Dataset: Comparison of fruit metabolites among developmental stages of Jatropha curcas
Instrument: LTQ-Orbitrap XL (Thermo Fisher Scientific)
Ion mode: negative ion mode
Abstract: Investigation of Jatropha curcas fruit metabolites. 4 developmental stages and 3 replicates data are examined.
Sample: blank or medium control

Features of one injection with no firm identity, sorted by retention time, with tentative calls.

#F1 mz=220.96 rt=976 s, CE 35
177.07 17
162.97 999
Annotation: Ion formula C8H5Cl2O3-; adduct and structure open. The selected precursor is its M+2 isotope peak.

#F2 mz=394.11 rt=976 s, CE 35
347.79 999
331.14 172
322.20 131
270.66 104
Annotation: Ion formula probably C17H20N3O6S-. Another ion of the same compound would help confirm this.

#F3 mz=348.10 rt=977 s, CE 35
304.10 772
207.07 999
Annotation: Tentatively Ampicillin, CC1(C)SC2C(NC(=O)C(N)c3ccccc3)C(=O)N2C1C(=O)O or a related isomer (C16H19N3O4S, [M-H]-). This scan alone may not settle the call. (p = 0.56).
Ranked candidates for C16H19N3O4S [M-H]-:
- Ampicillin, CC1(C)SC2C(NC(=O)C(N)c3ccccc3)C(=O)N2C1C(=O)O 56%
- CC1(C)SC2CN(NC(=O)Cc3ccccc3)C(=O)N2C1C(=O)O 6%
- Penicillin T, CC1(C)SC2C(NC(=O)Cc3ccc(N)cc3)C(=O)N2C1C(=O)O 6%
- cephradine, CC1=C(C(=O)O)N2C(=O)C(NC(=O)C(N)C3=CCC=CC3)C2SC1 4%
- something else 28%

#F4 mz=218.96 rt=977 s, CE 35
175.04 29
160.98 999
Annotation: Ion formula probably C8H5Cl2O3-. This scan alone may not settle the call.

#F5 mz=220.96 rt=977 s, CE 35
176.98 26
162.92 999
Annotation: Ion formula probably C8H5Cl2O3-. The selected precursor is its M+2 isotope peak.

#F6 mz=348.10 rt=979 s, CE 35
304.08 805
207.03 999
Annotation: Tentatively Ampicillin, CC1(C)SC2C(NC(=O)C(N)c3ccccc3)C(=O)N2C1C(=O)O or a related isomer (C16H19N3O4S, [M-H]-). This scan alone may not settle the call. (p = 0.56).
Ranked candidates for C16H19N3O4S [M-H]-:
- Ampicillin, CC1(C)SC2C(NC(=O)C(N)c3ccccc3)C(=O)N2C1C(=O)O 56%
- CC1(C)SC2CN(NC(=O)Cc3ccccc3)C(=O)N2C1C(=O)O 6%
- Penicillin T, CC1(C)SC2C(NC(=O)Cc3ccc(N)cc3)C(=O)N2C1C(=O)O 6%
- cephradine, CC1=C(C(=O)O)N2C(=O)C(NC(=O)C(N)C3=CCC=CC3)C2SC1 4%
- something else 28%

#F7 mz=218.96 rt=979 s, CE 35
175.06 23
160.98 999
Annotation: Ion formula probably C8H5Cl2O3-. This scan alone may not settle the call.

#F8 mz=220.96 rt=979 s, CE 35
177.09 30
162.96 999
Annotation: Ion formula C8H5Cl2O3-; adduct and structure open. The selected precursor is its M+2 isotope peak.

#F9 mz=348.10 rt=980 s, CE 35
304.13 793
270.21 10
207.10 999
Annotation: Tentatively Ampicillin, CC1(C)SC2C(NC(=O)C(N)c3ccccc3)C(=O)N2C1C(=O)O or a related isomer (C16H19N3O4S, [M-H]-). This scan alone may not settle the call. (p = 0.56).
Ranked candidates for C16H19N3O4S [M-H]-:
- Ampicillin, CC1(C)SC2C(NC(=O)C(N)c3ccccc3)C(=O)N2C1C(=O)O 56%
- CC1(C)SC2CN(NC(=O)Cc3ccccc3)C(=O)N2C1C(=O)O 6%
- Penicillin T, CC1(C)SC2C(NC(=O)Cc3ccc(N)cc3)C(=O)N2C1C(=O)O 6%
- cephradine, CC1=C(C(=O)O)N2C(=O)C(NC(=O)C(N)C3=CCC=CC3)C2SC1 4%
- something else 28%

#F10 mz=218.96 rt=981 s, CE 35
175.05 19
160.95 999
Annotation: Ion formula C8H5Cl2O3-; adduct and structure open. This scan alone may not settle the call.

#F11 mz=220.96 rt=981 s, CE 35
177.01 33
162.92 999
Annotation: Ion formula C8H5Cl2O3-; adduct and structure open. The selected precursor is its M+2 isotope peak.

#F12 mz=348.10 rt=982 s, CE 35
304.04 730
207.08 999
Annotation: Tentatively Ampicillin, CC1(C)SC2C(NC(=O)C(N)c3ccccc3)C(=O)N2C1C(=O)O or a related isomer (C16H19N3O4S, [M-H]-). This scan alone may not settle the call. (p = 0.56).
Ranked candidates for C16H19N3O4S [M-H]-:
- Ampicillin, CC1(C)SC2C(NC(=O)C(N)c3ccccc3)C(=O)N2C1C(=O)O 56%
- CC1(C)SC2CN(NC(=O)Cc3ccccc3)C(=O)N2C1C(=O)O 6%
- Penicillin T, CC1(C)SC2C(NC(=O)Cc3ccc(N)cc3)C(=O)N2C1C(=O)O 6%
- cephradine, CC1=C(C(=O)O)N2C(=O)C(NC(=O)C(N)C3=CCC=CC3)C2SC1 4%
- something else 28%

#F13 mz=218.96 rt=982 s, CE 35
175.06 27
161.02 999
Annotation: Ion formula probably C8H5Cl2O3-. This scan alone may not settle the call.

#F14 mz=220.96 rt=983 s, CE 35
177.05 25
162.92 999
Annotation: Ion formula probably C8H5Cl2O3-. The selected precursor is its M+2 isotope peak.

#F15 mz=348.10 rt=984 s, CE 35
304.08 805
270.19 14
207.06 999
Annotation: Tentatively Ampicillin, CC1(C)SC2C(NC(=O)C(N)c3ccccc3)C(=O)N2C1C(=O)O or a related isomer (C16H19N3O4S, [M-H]-). (p = 0.64).
Ranked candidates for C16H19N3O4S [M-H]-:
- Ampicillin, CC1(C)SC2C(NC(=O)C(N)c3ccccc3)C(=O)N2C1C(=O)O 32%
- Penicillin T, CC1(C)SC2C(NC(=O)Cc3ccc(N)cc3)C(=O)N2C1C(=O)O 4%
- something else 64%

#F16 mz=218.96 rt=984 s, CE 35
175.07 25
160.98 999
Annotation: Ion formula probably C8H5Cl2O3-.

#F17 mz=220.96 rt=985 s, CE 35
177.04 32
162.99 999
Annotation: Ion formula probably C8H5Cl2O3-. The selected precursor is its M+2 isotope peak.

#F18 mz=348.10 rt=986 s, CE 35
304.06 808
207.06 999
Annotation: Tentatively Ampicillin, CC1(C)SC2C(NC(=O)C(N)c3ccccc3)C(=O)N2C1C(=O)O or a related isomer (C16H19N3O4S, [M-H]-). This scan alone may not settle the call. (p = 0.56).
Ranked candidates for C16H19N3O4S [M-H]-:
- Ampicillin, CC1(C)SC2C(NC(=O)C(N)c3ccccc3)C(=O)N2C1C(=O)O 56%
- CC1(C)SC2CN(NC(=O)Cc3ccccc3)C(=O)N2C1C(=O)O 6%
- Penicillin T, CC1(C)SC2C(NC(=O)Cc3ccc(N)cc3)C(=O)N2C1C(=O)O 6%
- cephradine, CC1=C(C(=O)O)N2C(=O)C(NC(=O)C(N)C3=CCC=CC3)C2SC1 4%
- something else 28%

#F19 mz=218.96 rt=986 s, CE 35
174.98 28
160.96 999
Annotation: Ion formula C8H5Cl2O3-; adduct and structure open.

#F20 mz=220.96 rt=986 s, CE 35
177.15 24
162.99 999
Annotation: Ion formula C8H5Cl2O3-; adduct and structure open. The selected precursor is its M+2 isotope peak.

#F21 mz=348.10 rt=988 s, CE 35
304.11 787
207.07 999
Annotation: Ion formula probably C16H18N3O4S-. This scan alone may not settle the call.

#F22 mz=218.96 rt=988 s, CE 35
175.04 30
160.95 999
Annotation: Ion formula probably C8H5Cl2O3-.

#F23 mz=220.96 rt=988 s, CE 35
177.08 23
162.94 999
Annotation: Ion formula probably C8H5Cl2O3-. The selected precursor is its M+2 isotope peak.

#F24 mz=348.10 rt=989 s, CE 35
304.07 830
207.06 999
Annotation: Tentatively Ampicillin, CC1(C)SC2C(NC(=O)C(N)c3ccccc3)C(=O)N2C1C(=O)O or a related isomer (C16H19N3O4S, [M-H]-). This scan alone may not settle the call. (p = 0.56).
Ranked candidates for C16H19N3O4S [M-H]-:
- Ampicillin, CC1(C)SC2C(NC(=O)C(N)c3ccccc3)C(=O)N2C1C(=O)O 56%
- CC1(C)SC2CN(NC(=O)Cc3ccccc3)C(=O)N2C1C(=O)O 6%
- Penicillin T, CC1(C)SC2C(NC(=O)Cc3ccc(N)cc3)C(=O)N2C1C(=O)O 6%
- cephradine, CC1=C(C(=O)O)N2C(=O)C(NC(=O)C(N)C3=CCC=CC3)C2SC1 4%
- something else 28%

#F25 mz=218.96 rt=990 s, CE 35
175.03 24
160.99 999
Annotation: Ion formula probably C8H5Cl2O3-. This scan alone may not settle the call.

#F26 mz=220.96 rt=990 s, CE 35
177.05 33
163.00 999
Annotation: Ion formula probably C8H5Cl2O3-. The selected precursor is its M+2 isotope peak.

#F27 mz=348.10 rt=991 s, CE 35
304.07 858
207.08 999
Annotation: Tentatively Ampicillin, CC1(C)SC2C(NC(=O)C(N)c3ccccc3)C(=O)N2C1C(=O)O or a related isomer (C16H19N3O4S, [M-H]-). This scan alone may not settle the call. (p = 0.56).
Ranked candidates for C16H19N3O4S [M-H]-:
- Ampicillin, CC1(C)SC2C(NC(=O)C(N)c3ccccc3)C(=O)N2C1C(=O)O 56%
- CC1(C)SC2CN(NC(=O)Cc3ccccc3)C(=O)N2C1C(=O)O 6%
- Penicillin T, CC1(C)SC2C(NC(=O)Cc3ccc(N)cc3)C(=O)N2C1C(=O)O 6%
- cephradine, CC1=C(C(=O)O)N2C(=O)C(NC(=O)C(N)C3=CCC=CC3)C2SC1 4%
- something else 28%

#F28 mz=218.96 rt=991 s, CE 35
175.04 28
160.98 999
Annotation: Ion formula probably C8H5Cl2O3-. This scan alone may not settle the call.

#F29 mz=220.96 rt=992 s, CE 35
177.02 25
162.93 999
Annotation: Ion formula C8H5Cl2O3-; adduct and structure open. The selected precursor is its M+2 isotope peak.
